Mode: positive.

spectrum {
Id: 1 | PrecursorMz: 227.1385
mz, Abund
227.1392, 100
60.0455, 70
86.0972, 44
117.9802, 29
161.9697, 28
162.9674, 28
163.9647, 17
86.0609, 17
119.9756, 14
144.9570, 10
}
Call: Likely formula C11H18N2O3 ([M+H]+, ion C11H19N2O3+). RT = 870 s

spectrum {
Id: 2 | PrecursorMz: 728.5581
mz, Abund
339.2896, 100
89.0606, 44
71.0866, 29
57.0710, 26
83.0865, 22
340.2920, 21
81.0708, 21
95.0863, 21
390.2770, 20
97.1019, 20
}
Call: Likely the lipid PE O-36:3 (C41H78NO7P, [M+H]+). RT = 873 s

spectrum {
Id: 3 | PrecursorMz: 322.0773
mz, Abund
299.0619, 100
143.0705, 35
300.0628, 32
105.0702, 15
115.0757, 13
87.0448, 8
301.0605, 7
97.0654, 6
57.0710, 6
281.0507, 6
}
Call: Likely siloxane background ion. RT = 874 s

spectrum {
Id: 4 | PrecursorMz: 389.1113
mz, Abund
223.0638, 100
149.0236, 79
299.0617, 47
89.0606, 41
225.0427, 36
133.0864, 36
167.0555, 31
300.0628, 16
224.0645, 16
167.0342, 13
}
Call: Low-mass fragments fit 133.0864 C6H13O3+, 89.0606 C4H9O2+. Often a marker: 133.0864 (polyethylene glycol unit), 89.0606 (polyethylene glycol unit); isomers are possible. RT = 874 s

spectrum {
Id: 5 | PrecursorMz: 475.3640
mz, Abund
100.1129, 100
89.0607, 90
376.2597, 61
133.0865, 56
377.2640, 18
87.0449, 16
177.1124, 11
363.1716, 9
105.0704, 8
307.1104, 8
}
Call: Low-mass fragments fit 133.0865 C6H13O3+, 105.0704 C8H9+, 100.1129 C6H14N+, 89.0607 C4H9O2+, 87.0449 C4H7O2+. Often a marker: 133.0865 (polyethylene glycol unit), 89.0607 (polyethylene glycol unit); isomers are possible. RT = 881 s

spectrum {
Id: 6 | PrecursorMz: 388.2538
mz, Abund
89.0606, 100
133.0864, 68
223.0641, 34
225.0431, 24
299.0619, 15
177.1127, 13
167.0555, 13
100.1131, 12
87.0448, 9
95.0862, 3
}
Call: Assigned ions: 133.0864 C6H13O3+, 89.0606 C4H9O2+. Tentatively Octaethylene glycol, OCCOCCOCCOCCOCCOCCOCCOCCO (C16H34O9, [M+NH4]+). RT = 882 s.
Possible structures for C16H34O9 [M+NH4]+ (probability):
Octaethylene glycol, OCCOCCOCCOCCOCCOCCOCCOCCO: 0.58
other: 0.42

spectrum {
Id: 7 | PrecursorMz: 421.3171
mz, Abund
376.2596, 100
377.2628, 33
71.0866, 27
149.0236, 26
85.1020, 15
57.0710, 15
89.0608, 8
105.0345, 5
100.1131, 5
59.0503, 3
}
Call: Mass differences fit C2H7N to 376.2596. Low-mass fragments fit 89.0608 C4H9O2+, 85.1020 C6H13+, 71.0866 C5H11+. RT = 884 s

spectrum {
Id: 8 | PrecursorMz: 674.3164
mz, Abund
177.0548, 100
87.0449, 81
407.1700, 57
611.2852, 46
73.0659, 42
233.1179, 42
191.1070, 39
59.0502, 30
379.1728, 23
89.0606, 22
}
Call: Tentative composition C35H48NO12+. RT = 888 s

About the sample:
Acquired on: Q Exactive
Sample: run type: blank
Dataset: Fusarium
Accession: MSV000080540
